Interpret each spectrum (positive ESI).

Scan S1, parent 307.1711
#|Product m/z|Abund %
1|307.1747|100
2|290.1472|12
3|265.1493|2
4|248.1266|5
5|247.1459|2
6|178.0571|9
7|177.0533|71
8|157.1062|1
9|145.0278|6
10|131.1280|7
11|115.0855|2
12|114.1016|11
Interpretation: Fragments with one fitting formula: 131.1280 C5H15N4+. Tentative formulas, best first: C13H24N4NaO3+ 0.09. Observed at 0.4 min.

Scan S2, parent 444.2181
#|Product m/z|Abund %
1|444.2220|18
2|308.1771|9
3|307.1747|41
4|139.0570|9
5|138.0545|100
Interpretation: Tentative formulas, best first: C25H34NO4S+ 0.22. Observed at 0.4 min.

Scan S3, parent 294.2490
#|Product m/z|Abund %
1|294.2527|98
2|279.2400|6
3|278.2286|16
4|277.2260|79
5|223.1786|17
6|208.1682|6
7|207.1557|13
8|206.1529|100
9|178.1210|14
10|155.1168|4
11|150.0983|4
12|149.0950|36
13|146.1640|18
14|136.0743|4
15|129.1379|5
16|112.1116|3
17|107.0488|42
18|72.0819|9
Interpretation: Fragments with one fitting formula: 146.1640 C7H20N3+, 129.1379 C7H17N2+, 72.0819 C4H10N+. Tentative formulas, best first: C15H33N3NaO+ 0.08. Observed at 0.4 min.

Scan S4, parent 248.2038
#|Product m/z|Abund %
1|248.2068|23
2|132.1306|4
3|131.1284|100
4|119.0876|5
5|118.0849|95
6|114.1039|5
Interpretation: Not annotated. Observed at 0.5 min.

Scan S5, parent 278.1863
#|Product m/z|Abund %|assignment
1|278.1899|100|precursor
2|234.1343|4|
3|233.1313|24|C18H17+
4|218.1078|2|
5|207.1157|1|
6|205.0996|2|C16H13+
7|193.0993|1|
8|192.0895|1|
9|191.0843|5|C15H11+
10|179.0840|2|C14H11+
11|178.0761|1|
12|155.0840|3|C12H11+
13|129.0691|1|C10H9+
14|118.0724|1|
15|117.0694|8|C9H9+
16|105.0695|7|C8H9+
17|91.0544|6|C7H7+
18|84.0813|1|C5H10N+
Interpretation: Best ion formula, uncertain: C20H24N+. Observed at 0.5 min.

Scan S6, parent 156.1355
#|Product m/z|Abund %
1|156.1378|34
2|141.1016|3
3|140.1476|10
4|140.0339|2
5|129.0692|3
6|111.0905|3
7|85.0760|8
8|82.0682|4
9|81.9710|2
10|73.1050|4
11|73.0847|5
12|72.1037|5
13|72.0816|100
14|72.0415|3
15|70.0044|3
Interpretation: Fragments with one fitting formula: 85.0760 C4H9N2+. Observed at 0.6 min.

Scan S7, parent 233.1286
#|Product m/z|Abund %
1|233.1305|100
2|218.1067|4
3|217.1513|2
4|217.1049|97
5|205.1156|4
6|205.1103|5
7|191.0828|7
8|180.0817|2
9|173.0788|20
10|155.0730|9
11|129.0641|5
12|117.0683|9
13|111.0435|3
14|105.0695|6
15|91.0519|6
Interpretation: Best ion formula, uncertain: C13H17N2O2+. Observed at 0.6 min.

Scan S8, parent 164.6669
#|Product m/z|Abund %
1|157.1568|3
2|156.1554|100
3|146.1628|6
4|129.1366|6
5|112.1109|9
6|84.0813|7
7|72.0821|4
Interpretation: No confident match or formula. Observed at 0.6 min.

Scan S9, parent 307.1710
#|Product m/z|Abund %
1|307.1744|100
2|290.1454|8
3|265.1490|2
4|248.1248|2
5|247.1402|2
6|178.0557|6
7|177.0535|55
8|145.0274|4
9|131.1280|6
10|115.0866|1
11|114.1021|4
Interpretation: Neutral losses: NH3 to 290.1454. Fragments with one fitting formula: 131.1280 C5H15N4+. Observed at 0.7 min.

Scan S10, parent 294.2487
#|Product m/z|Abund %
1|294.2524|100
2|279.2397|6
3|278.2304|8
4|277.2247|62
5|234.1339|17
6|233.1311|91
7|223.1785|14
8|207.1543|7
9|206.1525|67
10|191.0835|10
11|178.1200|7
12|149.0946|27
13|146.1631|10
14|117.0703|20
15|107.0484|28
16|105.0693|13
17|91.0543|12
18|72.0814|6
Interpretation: Fragments with one fitting formula: 146.1631 C7H20N3+, 72.0814 C4H10N+. Observed at 0.7 min.

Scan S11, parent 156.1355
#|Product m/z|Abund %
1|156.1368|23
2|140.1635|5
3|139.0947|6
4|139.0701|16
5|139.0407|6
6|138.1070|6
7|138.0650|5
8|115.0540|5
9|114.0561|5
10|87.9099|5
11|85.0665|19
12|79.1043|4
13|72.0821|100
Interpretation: No annotation. Observed at 0.8 min.

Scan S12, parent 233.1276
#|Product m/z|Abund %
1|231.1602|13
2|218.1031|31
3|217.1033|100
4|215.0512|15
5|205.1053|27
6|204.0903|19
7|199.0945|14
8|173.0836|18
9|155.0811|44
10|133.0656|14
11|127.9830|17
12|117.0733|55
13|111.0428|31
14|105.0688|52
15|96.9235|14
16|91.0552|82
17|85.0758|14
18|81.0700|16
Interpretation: Neutral losses: C6H6 to 155.0811. Fragments with one fitting formula: 85.0758 C4H9N2+. Observed at 0.8 min.

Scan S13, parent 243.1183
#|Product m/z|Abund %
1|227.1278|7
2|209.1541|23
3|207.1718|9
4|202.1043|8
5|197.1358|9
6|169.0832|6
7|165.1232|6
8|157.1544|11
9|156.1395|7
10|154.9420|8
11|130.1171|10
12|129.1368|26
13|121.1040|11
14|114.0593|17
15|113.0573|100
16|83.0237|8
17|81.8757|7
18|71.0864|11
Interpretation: Fragments with one fitting formula: 83.0237 C3H3N2O+, 71.0864 C5H11+. Observed at 1.2 min.

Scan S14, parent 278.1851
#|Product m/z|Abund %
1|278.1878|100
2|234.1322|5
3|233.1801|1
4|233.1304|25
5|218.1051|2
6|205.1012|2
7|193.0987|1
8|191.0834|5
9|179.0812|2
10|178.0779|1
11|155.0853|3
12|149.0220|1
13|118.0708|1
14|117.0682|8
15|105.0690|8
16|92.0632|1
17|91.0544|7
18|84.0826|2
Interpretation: Tentative formulas, best first: C15H24N3O2+ 0.46. Observed at 1.2 min.

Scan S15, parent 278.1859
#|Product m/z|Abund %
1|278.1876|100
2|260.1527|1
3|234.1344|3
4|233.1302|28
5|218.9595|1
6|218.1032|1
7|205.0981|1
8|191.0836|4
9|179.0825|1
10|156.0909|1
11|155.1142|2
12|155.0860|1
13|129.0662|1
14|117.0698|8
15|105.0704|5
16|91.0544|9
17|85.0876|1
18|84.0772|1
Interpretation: Tentative formulas, best first: C15H24N3O2+ 0.25. Observed at 1.7 min.

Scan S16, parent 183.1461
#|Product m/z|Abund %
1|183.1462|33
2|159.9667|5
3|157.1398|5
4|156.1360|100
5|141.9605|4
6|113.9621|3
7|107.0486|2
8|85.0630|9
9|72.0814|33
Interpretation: Neutral losses: HCN to 156.1360. Fragments with one fitting formula: 72.0814 C4H10N+. Observed at 2.0 min.

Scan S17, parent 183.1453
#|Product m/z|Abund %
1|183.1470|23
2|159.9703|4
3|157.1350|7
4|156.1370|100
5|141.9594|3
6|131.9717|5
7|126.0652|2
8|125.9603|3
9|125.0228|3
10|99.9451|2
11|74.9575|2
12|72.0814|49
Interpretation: Fragments with one fitting formula: 72.0814 C4H10N+. Observed at 2.0 min.

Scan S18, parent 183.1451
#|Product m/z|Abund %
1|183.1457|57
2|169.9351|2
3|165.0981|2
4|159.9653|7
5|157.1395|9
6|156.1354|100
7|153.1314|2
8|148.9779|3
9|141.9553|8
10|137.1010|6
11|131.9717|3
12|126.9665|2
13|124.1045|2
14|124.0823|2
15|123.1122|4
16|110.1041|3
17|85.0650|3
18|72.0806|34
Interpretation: Neutral losses: HCN to 156.1354. Fragments with one fitting formula: 72.0806 C4H10N+. Observed at 2.0 min.

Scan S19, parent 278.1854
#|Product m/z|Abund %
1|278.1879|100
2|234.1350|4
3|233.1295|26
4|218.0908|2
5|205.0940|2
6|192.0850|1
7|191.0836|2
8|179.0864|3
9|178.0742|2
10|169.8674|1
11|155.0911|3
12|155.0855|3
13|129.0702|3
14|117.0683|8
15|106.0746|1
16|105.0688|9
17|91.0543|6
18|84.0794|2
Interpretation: Neutral losses: C2H7N to 233.1295. Fragments with one fitting formula: 84.0794 C5H10N+. Tentative formulas, best first: C15H24N3O2+ 0.31. Observed at 2.2 min.

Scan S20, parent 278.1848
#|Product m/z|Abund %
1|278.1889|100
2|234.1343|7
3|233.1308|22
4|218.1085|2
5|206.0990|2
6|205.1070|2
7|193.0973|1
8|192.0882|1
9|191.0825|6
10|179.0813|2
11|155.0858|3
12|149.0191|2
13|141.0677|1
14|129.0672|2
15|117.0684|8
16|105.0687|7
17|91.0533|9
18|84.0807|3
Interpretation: Fragments with one fitting formula: 84.0807 C5H10N+. Tentative formulas, best first: C15H24N3O2+ 0.23. Observed at 2.2 min.

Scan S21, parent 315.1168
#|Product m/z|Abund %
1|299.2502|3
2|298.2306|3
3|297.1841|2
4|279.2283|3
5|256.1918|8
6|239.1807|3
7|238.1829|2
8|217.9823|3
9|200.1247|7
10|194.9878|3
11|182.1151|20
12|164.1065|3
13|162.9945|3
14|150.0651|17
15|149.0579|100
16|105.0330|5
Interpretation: Tentative formulas, best first: C11H20N2NaO7+ 0.14. Observed at 2.3 min.

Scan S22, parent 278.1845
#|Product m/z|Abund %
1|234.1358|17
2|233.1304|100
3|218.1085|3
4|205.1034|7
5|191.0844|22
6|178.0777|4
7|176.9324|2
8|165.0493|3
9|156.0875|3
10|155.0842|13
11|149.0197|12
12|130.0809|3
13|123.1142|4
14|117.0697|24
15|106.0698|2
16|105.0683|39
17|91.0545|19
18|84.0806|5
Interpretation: Fragments with one fitting formula: 91.0545 C7H7+, 84.0806 C5H10N+. Possible markers: 91.0545 (benzyl or tropylium). Tentative formulas, best first: C15H24N3O2+ 0.09. Observed at 2.8 min.

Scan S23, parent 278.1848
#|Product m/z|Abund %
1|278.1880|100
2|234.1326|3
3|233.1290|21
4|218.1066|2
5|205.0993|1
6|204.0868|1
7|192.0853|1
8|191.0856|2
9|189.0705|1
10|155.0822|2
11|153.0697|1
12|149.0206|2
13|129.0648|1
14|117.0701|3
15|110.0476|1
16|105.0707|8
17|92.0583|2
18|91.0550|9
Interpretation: Tentative formulas, best first: C15H24N3O2+ 0.20. Observed at 2.9 min.

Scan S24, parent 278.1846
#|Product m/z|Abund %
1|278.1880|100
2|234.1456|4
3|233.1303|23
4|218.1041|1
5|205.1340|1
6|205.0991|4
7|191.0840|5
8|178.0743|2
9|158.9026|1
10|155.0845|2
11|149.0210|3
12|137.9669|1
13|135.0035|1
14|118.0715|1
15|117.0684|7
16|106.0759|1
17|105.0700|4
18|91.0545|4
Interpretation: Tentative formulas, best first: C15H24N3O2+ 0.18. Observed at 2.9 min.

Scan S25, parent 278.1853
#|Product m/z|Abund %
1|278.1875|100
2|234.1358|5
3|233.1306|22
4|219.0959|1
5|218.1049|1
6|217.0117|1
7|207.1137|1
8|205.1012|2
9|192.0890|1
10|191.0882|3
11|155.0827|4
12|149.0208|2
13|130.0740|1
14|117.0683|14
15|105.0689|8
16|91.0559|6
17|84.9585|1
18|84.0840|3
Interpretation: Tentative formulas, best first: C15H24N3O2+ 0.30. Observed at 2.9 min.

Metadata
Organism or sample type: Euphorbia lathyris
Instrument: Maxis II q-TOF
Preparation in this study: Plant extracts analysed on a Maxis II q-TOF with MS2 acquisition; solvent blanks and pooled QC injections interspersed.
Material: stem
Dataset: Various plant parts
